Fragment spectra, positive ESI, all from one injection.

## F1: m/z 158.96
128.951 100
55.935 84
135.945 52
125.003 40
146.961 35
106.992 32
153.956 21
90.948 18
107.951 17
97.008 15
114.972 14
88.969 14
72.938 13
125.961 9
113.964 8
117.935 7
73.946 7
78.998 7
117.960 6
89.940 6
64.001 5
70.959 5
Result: Reads as inorganic or metal-containing ion. Retention time: 1.6 min.

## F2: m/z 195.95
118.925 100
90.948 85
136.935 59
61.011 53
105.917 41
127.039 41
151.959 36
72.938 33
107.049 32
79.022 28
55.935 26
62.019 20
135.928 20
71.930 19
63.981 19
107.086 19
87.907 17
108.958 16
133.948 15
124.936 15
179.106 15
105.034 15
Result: Reads as inorganic or metal-containing ion. Retention time: 1.6 min.

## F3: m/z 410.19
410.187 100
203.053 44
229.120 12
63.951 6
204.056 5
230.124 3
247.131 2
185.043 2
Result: No annotation. Retention time: 1.6 min.

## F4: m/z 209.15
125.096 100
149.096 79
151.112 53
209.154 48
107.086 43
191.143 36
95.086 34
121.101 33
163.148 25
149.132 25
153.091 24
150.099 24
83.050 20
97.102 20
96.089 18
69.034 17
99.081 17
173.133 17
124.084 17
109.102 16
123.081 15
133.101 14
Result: Fragments with one fitting formula: 99.081 C6H11O+, 97.102 C7H13+. Retention time: 1.7 min.

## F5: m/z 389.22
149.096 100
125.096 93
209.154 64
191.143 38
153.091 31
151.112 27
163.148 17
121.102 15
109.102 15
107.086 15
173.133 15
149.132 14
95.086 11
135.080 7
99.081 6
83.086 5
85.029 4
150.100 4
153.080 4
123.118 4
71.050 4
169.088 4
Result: Fragments with one fitting formula: 151.112 C10H15O+, 149.096 C10H13O+, 125.096 C8H13O+. Retention time: 1.7 min.

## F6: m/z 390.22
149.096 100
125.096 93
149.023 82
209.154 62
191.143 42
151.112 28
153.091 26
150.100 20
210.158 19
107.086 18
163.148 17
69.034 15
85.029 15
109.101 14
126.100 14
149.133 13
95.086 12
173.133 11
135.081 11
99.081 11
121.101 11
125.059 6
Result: Fragments with one fitting formula: 151.112 C10H15O+, 149.096 C10H13O+, 125.096 C8H13O+. Retention time: 1.7 min.

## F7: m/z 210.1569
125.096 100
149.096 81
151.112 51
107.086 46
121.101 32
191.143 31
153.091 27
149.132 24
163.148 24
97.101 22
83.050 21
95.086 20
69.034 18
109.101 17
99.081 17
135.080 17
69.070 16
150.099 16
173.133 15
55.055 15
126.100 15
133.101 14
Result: The ion is C13H21O2+. The selected precursor is its M+1 isotope peak. Retention time: 1.7 min.

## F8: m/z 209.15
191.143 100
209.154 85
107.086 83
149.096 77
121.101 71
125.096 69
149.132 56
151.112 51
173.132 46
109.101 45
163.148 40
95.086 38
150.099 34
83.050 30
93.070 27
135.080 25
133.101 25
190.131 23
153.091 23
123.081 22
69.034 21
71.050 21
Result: Fragments with one fitting formula: 71.050 C4H7O+. Retention time: 1.7 min.

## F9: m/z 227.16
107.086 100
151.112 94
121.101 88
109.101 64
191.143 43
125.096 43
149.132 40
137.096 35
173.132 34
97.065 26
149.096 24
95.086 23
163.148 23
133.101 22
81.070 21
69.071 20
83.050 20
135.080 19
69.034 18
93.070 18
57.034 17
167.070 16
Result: Fragments with one fitting formula: 93.070 C7H9+, 81.070 C6H9+. Retention time: 1.7 min.

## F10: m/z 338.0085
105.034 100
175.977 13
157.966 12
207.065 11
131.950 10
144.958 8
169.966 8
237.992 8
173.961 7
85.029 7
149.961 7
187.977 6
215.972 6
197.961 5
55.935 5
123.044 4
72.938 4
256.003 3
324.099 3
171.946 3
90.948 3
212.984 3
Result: Reads as inorganic or metal-containing ion. Retention time: 1.7 min.

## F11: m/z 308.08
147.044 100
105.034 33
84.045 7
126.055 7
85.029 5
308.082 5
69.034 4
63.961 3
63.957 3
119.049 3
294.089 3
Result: Fragments with one fitting formula: 126.055 C6H8NO2+, 84.045 C4H6NO+. Retention time: 1.7 min.

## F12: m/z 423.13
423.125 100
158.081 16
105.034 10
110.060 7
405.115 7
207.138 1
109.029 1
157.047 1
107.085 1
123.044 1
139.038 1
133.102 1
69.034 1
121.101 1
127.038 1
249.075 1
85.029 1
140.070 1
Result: Fragments with one fitting formula: 158.081 C7H12NO3+, 110.060 C6H8NO+, 109.029 C6H5O2+. Retention time: 1.8 min.

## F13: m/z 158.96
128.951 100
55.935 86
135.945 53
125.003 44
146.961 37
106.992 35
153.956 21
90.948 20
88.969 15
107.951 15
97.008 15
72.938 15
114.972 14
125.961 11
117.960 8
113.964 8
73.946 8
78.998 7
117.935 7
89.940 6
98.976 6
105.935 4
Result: Reads as inorganic or metal-containing ion. Retention time: 1.8 min.

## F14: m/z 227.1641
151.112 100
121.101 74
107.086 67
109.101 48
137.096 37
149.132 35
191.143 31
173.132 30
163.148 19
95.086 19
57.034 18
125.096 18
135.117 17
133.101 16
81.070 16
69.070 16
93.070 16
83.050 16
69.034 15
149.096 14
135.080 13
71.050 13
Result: Fragments with one fitting formula: 151.112 C10H15O+, 121.101 C9H13+, 107.086 C8H11+. Retention time: 1.8 min.

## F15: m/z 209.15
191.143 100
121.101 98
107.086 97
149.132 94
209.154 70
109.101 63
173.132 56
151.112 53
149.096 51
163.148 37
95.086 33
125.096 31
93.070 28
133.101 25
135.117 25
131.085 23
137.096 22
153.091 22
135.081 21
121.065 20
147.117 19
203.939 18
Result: No confident match or formula. Retention time: 1.8 min.

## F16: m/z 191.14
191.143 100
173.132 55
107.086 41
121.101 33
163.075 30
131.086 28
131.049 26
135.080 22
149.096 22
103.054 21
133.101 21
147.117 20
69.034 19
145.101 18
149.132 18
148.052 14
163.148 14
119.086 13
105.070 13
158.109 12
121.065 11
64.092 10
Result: Fragments with one fitting formula: 133.101 C10H13+, 131.086 C10H11+, 121.101 C9H13+. Retention time: 1.8 min.

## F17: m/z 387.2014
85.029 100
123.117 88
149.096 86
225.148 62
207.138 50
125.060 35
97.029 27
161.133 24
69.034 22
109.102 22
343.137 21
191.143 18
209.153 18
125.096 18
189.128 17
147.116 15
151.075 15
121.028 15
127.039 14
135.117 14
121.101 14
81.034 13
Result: Fragments with one fitting formula: 149.096 C10H13O+, 123.117 C9H15+, 85.029 C4H5O2+. Retention time: 1.8 min.

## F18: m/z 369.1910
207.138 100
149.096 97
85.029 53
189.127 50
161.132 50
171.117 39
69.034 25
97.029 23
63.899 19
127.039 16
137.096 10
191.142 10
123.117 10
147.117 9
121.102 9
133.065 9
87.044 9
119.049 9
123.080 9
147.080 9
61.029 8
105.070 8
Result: Fragments with one fitting formula: 161.132 C12H17+, 149.096 C10H13O+, 85.029 C4H5O2+. Retention time: 1.8 min.

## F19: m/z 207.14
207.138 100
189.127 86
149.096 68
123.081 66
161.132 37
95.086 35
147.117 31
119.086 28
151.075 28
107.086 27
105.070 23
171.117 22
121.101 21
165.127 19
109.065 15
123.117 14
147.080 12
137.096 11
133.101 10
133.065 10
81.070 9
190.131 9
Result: Fragments with one fitting formula: 123.081 C8H11O+, 119.086 C9H11+, 95.086 C7H11+. Retention time: 1.9 min.

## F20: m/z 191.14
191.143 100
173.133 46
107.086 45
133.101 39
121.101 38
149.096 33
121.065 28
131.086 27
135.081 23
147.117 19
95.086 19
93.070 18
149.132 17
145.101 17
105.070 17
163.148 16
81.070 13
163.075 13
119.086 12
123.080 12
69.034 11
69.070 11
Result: Fragments with one fitting formula: 133.101 C10H13+, 131.086 C10H11+, 121.101 C9H13+. Retention time: 1.9 min.

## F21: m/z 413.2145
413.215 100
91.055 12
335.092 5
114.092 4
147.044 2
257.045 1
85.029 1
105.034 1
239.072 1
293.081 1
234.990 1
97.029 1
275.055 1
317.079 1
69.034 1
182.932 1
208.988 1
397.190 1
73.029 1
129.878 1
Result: Fragments with one fitting formula: 114.092 C6H12NO+, 91.055 C7H7+, 85.029 C4H5O2+. Commonly read as 91.055 (benzyl or tropylium), though other structures fit. Retention time: 1.9 min.

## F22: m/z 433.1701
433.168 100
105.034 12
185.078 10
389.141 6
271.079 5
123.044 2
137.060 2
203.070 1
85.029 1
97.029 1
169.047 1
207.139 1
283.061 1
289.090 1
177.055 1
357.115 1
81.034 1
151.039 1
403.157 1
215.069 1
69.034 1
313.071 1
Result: Fragments with one fitting formula: 123.044 C7H7O2+, 97.029 C5H5O2+, 85.029 C4H5O2+. Retention time: 1.9 min.

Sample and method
Organism or sample type: Euphorbiaceae
Acquired on: Q-Exactive Plus
Preparation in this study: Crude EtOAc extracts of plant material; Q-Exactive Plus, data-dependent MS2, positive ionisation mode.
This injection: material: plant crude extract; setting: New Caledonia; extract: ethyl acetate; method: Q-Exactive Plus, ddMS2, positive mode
Dataset: New Caledonian Euphorbiaceae part1
